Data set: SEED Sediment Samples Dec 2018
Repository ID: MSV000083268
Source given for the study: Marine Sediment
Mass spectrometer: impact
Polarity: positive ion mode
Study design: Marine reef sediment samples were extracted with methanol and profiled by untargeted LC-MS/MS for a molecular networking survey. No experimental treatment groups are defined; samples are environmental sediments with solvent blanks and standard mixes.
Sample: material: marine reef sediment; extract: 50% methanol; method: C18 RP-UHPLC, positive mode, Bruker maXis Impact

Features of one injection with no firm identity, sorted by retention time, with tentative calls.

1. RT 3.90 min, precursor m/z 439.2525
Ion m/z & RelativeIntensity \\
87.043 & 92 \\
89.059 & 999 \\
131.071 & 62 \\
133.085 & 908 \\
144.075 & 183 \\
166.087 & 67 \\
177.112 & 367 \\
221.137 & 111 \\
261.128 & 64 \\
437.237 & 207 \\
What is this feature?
Small ions: 131.071 C6H11O3+, 89.059 C4H9O2+. Possible markers: 89.059 (polyethylene glycol unit). Formula: undetermined. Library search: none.

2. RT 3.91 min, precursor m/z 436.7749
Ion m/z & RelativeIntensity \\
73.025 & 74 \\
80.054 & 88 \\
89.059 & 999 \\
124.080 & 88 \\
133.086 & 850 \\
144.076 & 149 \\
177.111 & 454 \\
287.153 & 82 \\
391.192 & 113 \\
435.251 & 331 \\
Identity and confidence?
Small ions: 133.086 C6H13O3+, 89.059 C4H9O2+. Possible markers: 133.086 (polyethylene glycol unit), 89.059 (polyethylene glycol unit). Formula: undetermined. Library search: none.

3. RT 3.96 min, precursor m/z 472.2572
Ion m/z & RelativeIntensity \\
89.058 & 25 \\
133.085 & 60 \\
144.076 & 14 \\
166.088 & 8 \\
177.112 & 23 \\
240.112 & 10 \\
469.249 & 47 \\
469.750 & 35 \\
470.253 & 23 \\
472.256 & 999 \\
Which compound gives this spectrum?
Small ions: 144.076 C5H10N3O2+, 133.085 C6H13O3+. Possible markers: 133.085 (polyethylene glycol unit). Formula: undetermined. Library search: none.

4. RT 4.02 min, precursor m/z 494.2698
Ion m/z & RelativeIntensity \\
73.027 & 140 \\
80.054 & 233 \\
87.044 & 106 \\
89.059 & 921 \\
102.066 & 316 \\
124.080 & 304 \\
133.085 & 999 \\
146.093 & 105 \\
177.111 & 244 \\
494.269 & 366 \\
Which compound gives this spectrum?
Small ions: 102.066 C3H8N3O+, 87.044 C4H7O2+. Formula: undetermined. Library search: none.

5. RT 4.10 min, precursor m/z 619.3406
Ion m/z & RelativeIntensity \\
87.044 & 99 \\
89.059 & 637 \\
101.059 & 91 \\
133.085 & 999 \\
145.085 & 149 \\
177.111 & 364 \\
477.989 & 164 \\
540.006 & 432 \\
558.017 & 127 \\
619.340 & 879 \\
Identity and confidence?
Small ions: 101.059 C5H9O2+, 89.059 C4H9O2+, 87.044 C4H7O2+. Possible markers: 89.059 (polyethylene glycol unit). Formula: undetermined. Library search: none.

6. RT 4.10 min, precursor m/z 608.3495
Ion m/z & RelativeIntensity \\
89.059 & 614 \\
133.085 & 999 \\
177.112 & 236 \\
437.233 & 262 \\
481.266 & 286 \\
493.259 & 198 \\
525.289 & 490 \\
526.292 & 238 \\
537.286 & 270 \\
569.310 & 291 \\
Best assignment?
Ion formula probably C25H54NO15+. The call may need more than this one scan.

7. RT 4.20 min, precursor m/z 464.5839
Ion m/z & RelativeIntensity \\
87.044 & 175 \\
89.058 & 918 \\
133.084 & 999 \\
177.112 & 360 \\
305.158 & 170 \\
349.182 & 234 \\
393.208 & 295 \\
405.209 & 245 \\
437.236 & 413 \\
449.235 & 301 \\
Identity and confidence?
Small ions: 87.044 C4H7O2+. Formula: undetermined. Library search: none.

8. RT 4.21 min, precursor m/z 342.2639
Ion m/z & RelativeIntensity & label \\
81.069 & 251 & C6H9+ \\
84.080 & 72 & C5H10N+ \\
95.086 & 72 & C7H11+ \\
121.101 & 103 & C9H13+ \\
123.116 & 810 & C9H15+ \\
124.120 & 49 &  \\
139.111 & 90 & C9H15O+ \\
140.142 & 219 &  \\
185.116 & 60 & C10H17O3+ \\
342.264 & 999 & C19H36NO4+ (precursor) \\
What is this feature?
Composition C19H36NO4+; not identified further. A better scan would help confirm this. (p = 0.98)

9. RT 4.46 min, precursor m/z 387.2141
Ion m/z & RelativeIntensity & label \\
83.085 & 42 & C6H11+ \\
89.059 & 999 & C4H9O2+ \\
90.062 & 53 &  \\
98.983 & 197 &  \\
101.095 & 172 & C6H13O+ \\
124.998 & 137 &  \\
145.121 & 292 &  \\
169.025 & 59 & C4H10O5P+ \\
187.035 & 158 &  \\
243.099 & 165 & C8H20O6P+ \\
Best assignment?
Tentatively bis[2-(2-butoxyethoxy)ethyl] hydrogen phosphate, CCCCOCCOCCOP(=O)(O)OCCOCCOCCCC (C16H35O8P, [M+H]+). Another ion of the same compound would help confirm this. (p = 0.63)

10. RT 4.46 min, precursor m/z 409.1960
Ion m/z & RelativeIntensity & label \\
89.059 & 33 &  \\
146.981 & 187 & C2H5NaO4P+ \\
185.114 & 999 & C8H18NaO3+ \\
186.116 & 83 &  \\
191.008 & 128 & C4H9NaO5P+ \\
247.070 & 169 & C8H17NaO5P+ \\
265.081 & 802 & C8H19NaO6P+ \\
266.083 & 90 &  \\
321.144 & 99 & C12H27NaO6P+ (C4H8O2 lost) \\
409.196 & 699 & C16H35NaO8P+ (precursor) \\
What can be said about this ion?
Tentatively bis[2-(2-butoxyethoxy)ethyl] hydrogen phosphate, CCCCOCCOCCOP(=O)(O)OCCOCCOCCCC (C16H35O8P, [M+Na]+). (p = 0.69).
Structure candidates for C16H35O8P [M+Na]+, most likely first: bis[2-(2-butoxyethoxy)ethyl] hydrogen phosphate, CCCCOCCOCCOP(=O)(O)OCCOCCOCCCC: 0.69; something else: 0.31

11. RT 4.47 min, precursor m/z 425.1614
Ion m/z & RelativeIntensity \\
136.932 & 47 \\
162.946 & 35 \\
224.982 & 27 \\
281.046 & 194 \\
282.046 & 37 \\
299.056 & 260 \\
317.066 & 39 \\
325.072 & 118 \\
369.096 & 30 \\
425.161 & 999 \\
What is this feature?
Likely metal adduct ion. (p = 0.51)

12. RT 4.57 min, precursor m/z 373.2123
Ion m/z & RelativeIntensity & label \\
81.069 & 133 & C6H9+ \\
95.085 & 258 & C7H11+ \\
137.131 & 999 & C10H17+ \\
148.038 & 360 & C8H6NO2+ \\
149.023 & 529 & C8H5O3+ \\
154.158 & 292 & C10H20N+ \\
166.048 & 230 &  \\
208.168 & 202 & C13H22NO+ \\
355.201 & 238 & C21H27N2O3+ (H2O lost) \\
373.213 & 332 & C21H29N2O4+ (precursor) \\
Annotation?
Likely formula C21H28N2O4 ([M+H]+, ion C21H29N2O4+). Likely class: Benzene and substituted derivatives. A better scan would help confirm this. (p = 0.90)

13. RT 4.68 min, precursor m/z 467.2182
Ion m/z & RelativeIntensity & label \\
95.084 & 103 &  \\
137.131 & 999 &  \\
138.135 & 146 &  \\
148.039 & 98 & C8H6NO2+ \\
149.023 & 654 & C8H5O3+ \\
160.037 & 236 &  \\
166.049 & 600 & C8H8NO3+ \\
302.178 & 177 & C21H22N2+• \\
319.197 & 133 &  \\
449.207 & 106 & C26H29N2O5+ (H2O lost) \\
What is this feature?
Likely formula C26H30N2O6 ([M+H]+, ion C26H31N2O6+). (p = 0.90)

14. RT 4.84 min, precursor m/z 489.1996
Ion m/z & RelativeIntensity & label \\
137.132 & 27 & C10H17+ \\
143.107 & 11 & C8H15O2+ \\
149.022 & 88 & C8H5O3+ \\
166.048 & 21 & C6H9NNaO3+ \\
171.005 & 26 &  \\
215.127 & 17 & C11H19O4+ \\
265.082 & 12 & C12H13N2O5+ \\
370.025 & 13 &  \\
388.035 & 23 &  \\
489.199 & 999 & C26H30N2NaO6+ (precursor) \\
Which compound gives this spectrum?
Likely formula C26H30N2O6 ([M+Na]+, ion C26H30N2NaO6+). Another ion of the same compound would help confirm this. (p = 0.87)

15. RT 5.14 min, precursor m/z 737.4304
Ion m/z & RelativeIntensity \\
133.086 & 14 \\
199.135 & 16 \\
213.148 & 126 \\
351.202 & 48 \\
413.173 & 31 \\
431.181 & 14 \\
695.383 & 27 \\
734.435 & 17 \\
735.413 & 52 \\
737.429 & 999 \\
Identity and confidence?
Losses from the precursor: C3H6 to 695.383. Small ions: 133.086 C6H13O3+. Formula: undetermined. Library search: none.
